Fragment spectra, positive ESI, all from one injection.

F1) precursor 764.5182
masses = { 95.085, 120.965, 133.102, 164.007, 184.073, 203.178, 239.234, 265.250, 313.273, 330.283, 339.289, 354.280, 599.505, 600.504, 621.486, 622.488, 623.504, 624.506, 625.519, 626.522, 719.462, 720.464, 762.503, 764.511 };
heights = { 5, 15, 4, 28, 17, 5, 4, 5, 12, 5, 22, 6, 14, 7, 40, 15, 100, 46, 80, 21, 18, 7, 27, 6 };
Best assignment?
Best ion formula, uncertain: C43H75NO8P+. Confidence 0.84. RT 7.9 min.
Assigned peaks: 719.462 = C41H68O8P+ (C2H7N lost); 625.519 = C41H69O4+ (C2H6NO4P lost); 623.504 = C41H67O4+ (C2H8NO4P lost); 599.505 = C39H67O4+ (C4H8NO4P lost); 354.280 = C24H36NO+; 339.289 = C21H39O3+; 313.273 = C19H37O3+; 133.102 = C10H13+; 95.085 = C7H11+

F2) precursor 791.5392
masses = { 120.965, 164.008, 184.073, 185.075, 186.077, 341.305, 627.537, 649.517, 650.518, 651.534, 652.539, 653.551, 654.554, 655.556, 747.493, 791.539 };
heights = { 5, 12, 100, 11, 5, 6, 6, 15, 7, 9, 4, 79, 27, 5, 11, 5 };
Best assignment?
Best ion formula, uncertain: C45H77NO8P+. The selected precursor is its M+1 isotope peak. Confidence 0.54. RT 10.7 min.

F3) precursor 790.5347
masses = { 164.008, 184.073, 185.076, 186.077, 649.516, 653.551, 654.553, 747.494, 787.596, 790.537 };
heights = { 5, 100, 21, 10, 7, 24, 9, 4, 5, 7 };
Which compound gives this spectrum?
Best ion formula, uncertain: C45H77NO8P+. Likely class: Glycerophospholipids. Confidence 0.71. RT 10.7 min.
Assigned peaks: 790.537 = C45H77NO8P+ precursor; 747.494 = C43H72O8P+ (C2H5N lost); 653.551 = C43H73O4+ (C2H4NO4P lost)

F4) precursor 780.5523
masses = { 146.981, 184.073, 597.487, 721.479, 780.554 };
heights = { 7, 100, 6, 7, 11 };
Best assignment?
Best ion formula, uncertain: C42H80NNaO8P+. Likely class: Glycerophospholipids. Confidence 0.62. RT 11.2 min.
Assigned peaks: 780.554 = C42H80NNaO8P+ precursor; 721.479 = C39H71NaO8P+ (C3H9N lost); 146.981 = C2H5NaO4P+

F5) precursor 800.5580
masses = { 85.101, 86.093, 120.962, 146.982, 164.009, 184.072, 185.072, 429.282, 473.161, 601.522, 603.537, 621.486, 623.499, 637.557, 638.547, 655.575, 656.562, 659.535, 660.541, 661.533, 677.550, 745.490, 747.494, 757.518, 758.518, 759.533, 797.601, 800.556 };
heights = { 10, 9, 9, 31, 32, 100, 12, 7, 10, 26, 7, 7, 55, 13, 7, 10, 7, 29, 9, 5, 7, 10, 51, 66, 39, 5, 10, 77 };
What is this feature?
Best ion formula, uncertain: C45H80NNaO7P+. Likely class: Glycerophospholipids. Another ion of the same compound would help confirm this. Confidence 0.85. RT 11.6 min.
Assigned peaks: 800.556 = C45H80NNaO7P+ precursor; 757.518 = C43H75NaO7P+ (C2H5N lost); 164.009 = C2H8NNaO4P+; 146.982 = C2H5NaO4P+; 85.101 = C6H13+

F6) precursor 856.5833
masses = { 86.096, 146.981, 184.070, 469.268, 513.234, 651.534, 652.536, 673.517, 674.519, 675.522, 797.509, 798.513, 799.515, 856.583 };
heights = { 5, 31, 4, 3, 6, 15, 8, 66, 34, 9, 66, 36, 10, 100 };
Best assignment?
Tentatively the lipid PC 40:6 (C48H84NO8P, [M+Na]+). Confidence 0.56. RT 11.7 min.
Assigned peaks: 856.583 = C48H84NNaO8P+ precursor; 798.513 = C45H76NaO8P+•; 797.509 = C45H75NaO8P+ (C3H9N lost); 469.268 = C23H43NaO6P+; 146.981 = C2H5NaO4P+; 86.096 = C5H12N+

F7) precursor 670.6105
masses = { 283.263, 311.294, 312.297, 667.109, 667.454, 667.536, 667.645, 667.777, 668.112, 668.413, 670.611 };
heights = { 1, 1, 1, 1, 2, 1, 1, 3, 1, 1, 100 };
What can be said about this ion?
Composition C42H81NNaO3+; not identified further. Another ion of the same compound would help confirm this. RT 11.7 min.

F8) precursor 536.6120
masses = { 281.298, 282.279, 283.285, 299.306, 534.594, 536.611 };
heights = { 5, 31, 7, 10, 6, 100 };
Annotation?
Best ion formula, uncertain: C37H78N+. RT 11.9 min.

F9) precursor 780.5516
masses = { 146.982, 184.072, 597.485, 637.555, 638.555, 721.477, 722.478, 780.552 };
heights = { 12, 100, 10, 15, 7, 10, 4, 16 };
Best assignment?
Best ion formula, uncertain: C42H80NNaO8P+. Likely class: Glycerophospholipids. Confidence 0.62. RT 12.1 min.
Assigned peaks: 780.552 = C42H80NNaO8P+ precursor; 721.477 = C39H71NaO8P+ (C3H9N lost); 146.982 = C2H5NaO4P+

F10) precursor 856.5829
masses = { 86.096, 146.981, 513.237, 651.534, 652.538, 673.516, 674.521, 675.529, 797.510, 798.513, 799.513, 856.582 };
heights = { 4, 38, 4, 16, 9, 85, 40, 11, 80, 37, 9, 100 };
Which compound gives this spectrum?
Tentatively the lipid PC 40:6 (C48H84NO8P, [M+Na]+). Confidence 0.56. RT 12.1 min.
Assigned peaks: 856.582 = C48H84NNaO8P+ precursor; 797.510 = C45H75NaO8P+ (C3H9N lost); 652.538 = C37H76NNaO4P+; 513.237 = C27H39NaO6P+; 86.096 = C5H12N+

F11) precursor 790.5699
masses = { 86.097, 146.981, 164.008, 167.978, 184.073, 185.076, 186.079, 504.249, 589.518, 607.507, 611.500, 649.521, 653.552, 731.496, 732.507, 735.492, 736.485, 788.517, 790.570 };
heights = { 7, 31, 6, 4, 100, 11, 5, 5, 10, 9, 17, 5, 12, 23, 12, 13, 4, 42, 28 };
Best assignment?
Best ion formula, uncertain: C44H82NNaO7P+. Likely class: Glycerophospholipids. Confidence 0.74. RT 12.4 min.
Assigned peaks: 790.570 = C44H82NNaO7P+ precursor; 732.507 = C41H74NaO7P+•; 731.496 = C41H73NaO7P+ (C3H9N lost); 653.552 = C43H73O4+ (CH9NNaO3P lost); 649.521 = C43H69O4+ (CH13NNaO3P lost); 164.008 = C2H8NNaO4P+; 86.097 = C5H12N+

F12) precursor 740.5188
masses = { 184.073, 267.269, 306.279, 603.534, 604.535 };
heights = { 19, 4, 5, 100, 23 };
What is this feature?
Formula candidates: C41H75NO8P+ 0.28. RT 12.4 min.

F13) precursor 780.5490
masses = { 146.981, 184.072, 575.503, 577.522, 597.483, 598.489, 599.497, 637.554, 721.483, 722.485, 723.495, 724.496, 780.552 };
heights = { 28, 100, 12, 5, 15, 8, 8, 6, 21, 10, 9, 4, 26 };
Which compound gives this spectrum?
Best ion formula, uncertain: C42H80NNaO8P+. Confidence 0.62. RT 12.9 min.
Assigned peaks: 780.552 = C42H80NNaO8P+ precursor; 723.495 = C39H73NaO8P+ (C3H7N lost)

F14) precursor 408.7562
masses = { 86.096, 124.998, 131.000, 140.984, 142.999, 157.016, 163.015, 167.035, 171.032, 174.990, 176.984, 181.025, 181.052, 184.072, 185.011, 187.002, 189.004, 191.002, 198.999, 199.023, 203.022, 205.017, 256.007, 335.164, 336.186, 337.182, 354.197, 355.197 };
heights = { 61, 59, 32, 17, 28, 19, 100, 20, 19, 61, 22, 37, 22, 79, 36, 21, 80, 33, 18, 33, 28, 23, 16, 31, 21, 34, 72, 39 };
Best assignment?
Small ions: 86.096 C5H12N+. RT 13.2 min.

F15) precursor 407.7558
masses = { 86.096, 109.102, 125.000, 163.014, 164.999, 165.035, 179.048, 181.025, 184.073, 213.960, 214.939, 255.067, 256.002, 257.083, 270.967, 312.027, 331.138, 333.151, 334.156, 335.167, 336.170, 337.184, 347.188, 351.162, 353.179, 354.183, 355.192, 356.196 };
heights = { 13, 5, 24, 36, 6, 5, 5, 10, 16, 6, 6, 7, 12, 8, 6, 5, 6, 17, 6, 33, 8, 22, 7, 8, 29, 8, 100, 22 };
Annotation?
Small ions: 109.102 C8H13+, 86.096 C5H12N+. RT 13.3 min.

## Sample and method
MS platform: maXis
Run type: blank
Method: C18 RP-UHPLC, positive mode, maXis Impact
Title: GFOP - Food - Plate6 chocolate tea egg
